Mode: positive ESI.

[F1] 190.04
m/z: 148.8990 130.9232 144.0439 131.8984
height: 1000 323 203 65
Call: Likely inorganic or metal-containing ion. This scan alone may not settle the call. (p = 0.78). RT 5.4 min.

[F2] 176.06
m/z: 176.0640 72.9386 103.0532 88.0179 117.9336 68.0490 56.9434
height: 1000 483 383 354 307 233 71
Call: Likely inorganic or metal-containing ion. This scan alone may not settle the call. (p = 0.78). RT 5.4 min.

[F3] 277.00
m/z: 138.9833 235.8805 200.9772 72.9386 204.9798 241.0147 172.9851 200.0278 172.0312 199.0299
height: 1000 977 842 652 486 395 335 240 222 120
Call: Likely inorganic or metal-containing ion. This scan alone may not settle the call. (p = 0.78). RT 5.4 min.

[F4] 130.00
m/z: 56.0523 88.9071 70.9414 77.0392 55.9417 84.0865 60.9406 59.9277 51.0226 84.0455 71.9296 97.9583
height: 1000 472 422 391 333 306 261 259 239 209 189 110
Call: Likely inorganic or metal-containing ion. This scan alone may not settle the call. (p = 0.78). RT 5.3 min.

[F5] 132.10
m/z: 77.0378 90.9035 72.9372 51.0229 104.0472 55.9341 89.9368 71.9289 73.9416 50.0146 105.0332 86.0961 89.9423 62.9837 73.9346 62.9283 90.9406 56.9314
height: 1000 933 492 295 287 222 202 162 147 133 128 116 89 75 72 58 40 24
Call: Small ions: 86.0961 C5H12N+. RT 5.4 min.

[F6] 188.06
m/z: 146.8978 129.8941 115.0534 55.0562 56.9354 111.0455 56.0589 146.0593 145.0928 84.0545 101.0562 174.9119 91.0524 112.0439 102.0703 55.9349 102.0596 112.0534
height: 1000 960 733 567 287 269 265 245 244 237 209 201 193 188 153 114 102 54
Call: Likely inorganic or metal-containing ion. This scan alone may not settle the call. (p = 0.78). RT 5.4 min.

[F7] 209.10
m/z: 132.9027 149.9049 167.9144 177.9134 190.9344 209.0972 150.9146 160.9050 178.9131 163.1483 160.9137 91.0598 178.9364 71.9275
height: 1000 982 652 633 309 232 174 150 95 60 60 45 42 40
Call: Likely inorganic or metal-containing ion. (p = 0.80). RT 5.4 min.

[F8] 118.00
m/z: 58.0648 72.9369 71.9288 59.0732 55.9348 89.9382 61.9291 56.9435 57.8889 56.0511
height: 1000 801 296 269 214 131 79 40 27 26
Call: Likely inorganic or metal-containing ion. (p = 0.80). RT 5.4 min.

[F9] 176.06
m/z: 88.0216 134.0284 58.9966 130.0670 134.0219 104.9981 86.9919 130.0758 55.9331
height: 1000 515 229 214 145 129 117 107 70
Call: Likely inorganic or metal-containing ion. This scan alone may not settle the call. (p = 0.78). RT 5.4 min.

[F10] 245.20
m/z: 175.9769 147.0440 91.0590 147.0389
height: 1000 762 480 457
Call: Likely inorganic or metal-containing ion. This scan alone may not settle the call. (p = 0.78). RT 5.3 min.

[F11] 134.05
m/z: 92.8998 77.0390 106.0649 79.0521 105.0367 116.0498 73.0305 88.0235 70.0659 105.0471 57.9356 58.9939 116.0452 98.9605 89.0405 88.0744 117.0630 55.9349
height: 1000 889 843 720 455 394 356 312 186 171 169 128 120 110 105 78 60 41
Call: Likely inorganic or metal-containing ion. This scan alone may not settle the call. (p = 0.78). RT 5.4 min.

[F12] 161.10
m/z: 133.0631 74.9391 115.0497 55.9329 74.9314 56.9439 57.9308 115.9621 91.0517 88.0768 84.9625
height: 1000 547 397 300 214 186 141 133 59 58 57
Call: Likely inorganic or metal-containing ion. This scan alone may not settle the call. (p = 0.78). RT 5.4 min.

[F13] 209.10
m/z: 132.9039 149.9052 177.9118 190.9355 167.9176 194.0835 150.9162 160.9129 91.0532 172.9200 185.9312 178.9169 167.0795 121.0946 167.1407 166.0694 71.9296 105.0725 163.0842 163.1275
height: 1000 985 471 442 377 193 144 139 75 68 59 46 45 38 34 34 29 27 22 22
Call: Likely inorganic or metal-containing ion. (p = 0.80). RT 5.3 min.

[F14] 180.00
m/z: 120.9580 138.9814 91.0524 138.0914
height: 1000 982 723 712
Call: Likely inorganic or metal-containing ion. This scan alone may not settle the call. (p = 0.78). RT 5.4 min.

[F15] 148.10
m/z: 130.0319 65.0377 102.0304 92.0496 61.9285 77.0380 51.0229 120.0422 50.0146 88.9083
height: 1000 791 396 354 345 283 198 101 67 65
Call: Likely inorganic or metal-containing ion. This scan alone may not settle the call. (p = 0.78). RT 5.4 min.

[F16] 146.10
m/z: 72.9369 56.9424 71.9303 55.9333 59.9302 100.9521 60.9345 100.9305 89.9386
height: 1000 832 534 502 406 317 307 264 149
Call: Likely inorganic or metal-containing ion. (p = 0.80). RT 5.4 min.

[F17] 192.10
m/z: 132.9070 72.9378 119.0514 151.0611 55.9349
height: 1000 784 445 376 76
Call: Likely inorganic or metal-containing ion. This scan alone may not settle the call. (p = 0.78). RT 5.4 min.

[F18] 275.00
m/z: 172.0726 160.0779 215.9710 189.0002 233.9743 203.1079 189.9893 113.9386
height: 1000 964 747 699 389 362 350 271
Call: Likely inorganic or metal-containing ion. This scan alone may not settle the call. (p = 0.78). RT 5.4 min.

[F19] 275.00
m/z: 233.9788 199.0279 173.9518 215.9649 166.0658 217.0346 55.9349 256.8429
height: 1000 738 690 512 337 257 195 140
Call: Likely inorganic or metal-containing ion. This scan alone may not settle the call. (p = 0.78) The spectrum may be mixed. RT 5.4 min.

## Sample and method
Organism: Mus musculus
Mass spectrometer: ABI Sciex 5600 TripleTOF
Study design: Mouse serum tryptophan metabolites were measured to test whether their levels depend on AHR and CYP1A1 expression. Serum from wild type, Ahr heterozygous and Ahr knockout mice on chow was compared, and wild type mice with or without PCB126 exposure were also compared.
Sample: material: serum; treatment: none (chow diet); genotype: Ahr heterozygous (Ahr+/-); chromatography: Reversed phase; ACQUITY UPLC BEH C18 (100 x 2.1mm,1.7um)
Data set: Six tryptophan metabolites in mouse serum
